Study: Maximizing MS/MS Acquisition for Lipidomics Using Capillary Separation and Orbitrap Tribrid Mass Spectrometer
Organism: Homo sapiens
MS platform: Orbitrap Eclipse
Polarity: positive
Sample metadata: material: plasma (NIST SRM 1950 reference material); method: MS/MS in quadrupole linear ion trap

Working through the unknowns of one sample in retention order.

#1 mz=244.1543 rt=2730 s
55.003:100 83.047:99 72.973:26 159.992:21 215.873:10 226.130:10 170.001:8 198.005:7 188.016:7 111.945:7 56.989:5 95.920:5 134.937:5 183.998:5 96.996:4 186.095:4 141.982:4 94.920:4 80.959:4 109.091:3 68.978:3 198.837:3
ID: Ion formula probably C12H22NO4+. Much of the strong signal is not assigned to this ion.

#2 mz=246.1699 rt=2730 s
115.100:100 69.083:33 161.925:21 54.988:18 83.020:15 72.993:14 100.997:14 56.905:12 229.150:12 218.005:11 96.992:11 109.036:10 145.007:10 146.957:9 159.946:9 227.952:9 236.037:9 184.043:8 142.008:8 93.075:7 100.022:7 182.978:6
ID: Ion formula probably C12H24NO4+.

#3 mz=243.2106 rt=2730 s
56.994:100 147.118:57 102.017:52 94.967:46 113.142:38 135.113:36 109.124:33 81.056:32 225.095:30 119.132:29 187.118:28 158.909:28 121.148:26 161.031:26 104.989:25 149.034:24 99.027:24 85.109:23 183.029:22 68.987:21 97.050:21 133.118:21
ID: Unknown.

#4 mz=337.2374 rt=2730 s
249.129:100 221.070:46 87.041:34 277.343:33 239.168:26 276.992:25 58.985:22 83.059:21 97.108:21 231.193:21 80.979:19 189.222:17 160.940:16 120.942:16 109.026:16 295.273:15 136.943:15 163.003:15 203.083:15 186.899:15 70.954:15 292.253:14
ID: Ion formula probably C20H33O4+. Much of the strong signal is not assigned to this ion.

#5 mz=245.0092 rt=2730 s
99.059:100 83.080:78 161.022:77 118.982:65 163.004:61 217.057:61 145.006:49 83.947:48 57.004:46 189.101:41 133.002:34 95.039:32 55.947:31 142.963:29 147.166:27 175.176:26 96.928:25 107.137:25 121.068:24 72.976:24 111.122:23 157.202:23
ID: Not annotated.

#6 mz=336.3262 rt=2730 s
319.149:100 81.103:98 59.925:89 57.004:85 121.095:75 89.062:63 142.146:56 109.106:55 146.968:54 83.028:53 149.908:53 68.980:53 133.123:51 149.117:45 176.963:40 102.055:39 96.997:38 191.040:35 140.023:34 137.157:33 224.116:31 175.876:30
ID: No annotation.

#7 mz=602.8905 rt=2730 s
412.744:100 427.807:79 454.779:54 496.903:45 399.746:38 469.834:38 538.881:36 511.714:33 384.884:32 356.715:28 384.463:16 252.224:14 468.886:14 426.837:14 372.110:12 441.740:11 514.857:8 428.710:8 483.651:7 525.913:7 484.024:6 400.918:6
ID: Likely inorganic or metal-containing ion.

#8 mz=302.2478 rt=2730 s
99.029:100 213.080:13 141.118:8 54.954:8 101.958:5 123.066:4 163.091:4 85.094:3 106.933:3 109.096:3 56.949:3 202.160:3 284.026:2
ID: Ion formula probably C20H32NO+. Much of the strong signal is not assigned to this ion.

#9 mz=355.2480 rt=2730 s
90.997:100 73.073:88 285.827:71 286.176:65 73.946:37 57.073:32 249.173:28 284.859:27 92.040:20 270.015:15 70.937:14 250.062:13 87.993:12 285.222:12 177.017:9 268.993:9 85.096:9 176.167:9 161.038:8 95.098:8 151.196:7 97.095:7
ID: Likely siloxane background ion. This scan alone may not settle the call.

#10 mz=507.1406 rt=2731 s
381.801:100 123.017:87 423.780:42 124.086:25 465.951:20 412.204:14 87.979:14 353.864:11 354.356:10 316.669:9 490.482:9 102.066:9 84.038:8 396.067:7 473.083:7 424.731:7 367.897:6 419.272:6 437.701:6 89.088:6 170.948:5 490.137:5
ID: No annotation.

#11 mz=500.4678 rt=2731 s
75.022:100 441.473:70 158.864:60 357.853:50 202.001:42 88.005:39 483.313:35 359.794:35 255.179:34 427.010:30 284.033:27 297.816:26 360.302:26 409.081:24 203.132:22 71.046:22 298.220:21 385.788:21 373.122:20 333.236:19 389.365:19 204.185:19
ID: Ion formula probably C30H62NO4+. Much of the strong signal is not assigned to this ion.

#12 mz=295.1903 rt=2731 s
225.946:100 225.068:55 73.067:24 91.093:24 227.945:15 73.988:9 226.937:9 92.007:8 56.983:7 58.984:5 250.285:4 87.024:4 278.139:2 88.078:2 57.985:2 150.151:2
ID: Likely siloxane background ion. This scan alone may not settle the call.

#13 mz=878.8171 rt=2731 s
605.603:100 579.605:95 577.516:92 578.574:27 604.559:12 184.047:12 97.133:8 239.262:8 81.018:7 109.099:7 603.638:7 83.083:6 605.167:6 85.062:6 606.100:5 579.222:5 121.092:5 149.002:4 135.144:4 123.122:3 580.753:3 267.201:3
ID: Ion formula C55H108NO6+; adduct and structure open. Likely class: Glycerolipids.
Annotated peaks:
  579.605: C39H79O2+
  577.516: C37H69O4+
  81.018: CH5O4+

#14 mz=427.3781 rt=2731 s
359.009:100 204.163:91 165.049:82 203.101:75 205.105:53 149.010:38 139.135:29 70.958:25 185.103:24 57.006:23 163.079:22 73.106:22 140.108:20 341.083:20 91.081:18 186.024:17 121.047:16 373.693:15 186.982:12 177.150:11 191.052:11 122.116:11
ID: Ion formula C26H51O4+; adduct and structure open. This scan alone may not settle the call. Much of the strong signal is not assigned to this ion.

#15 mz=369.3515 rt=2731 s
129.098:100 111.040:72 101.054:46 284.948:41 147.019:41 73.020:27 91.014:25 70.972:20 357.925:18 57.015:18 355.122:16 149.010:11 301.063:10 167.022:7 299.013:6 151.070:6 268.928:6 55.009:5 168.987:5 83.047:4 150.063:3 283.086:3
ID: Ion formula probably C27H45+. May be an in-source fragment. Much of the strong signal is not assigned to this ion.
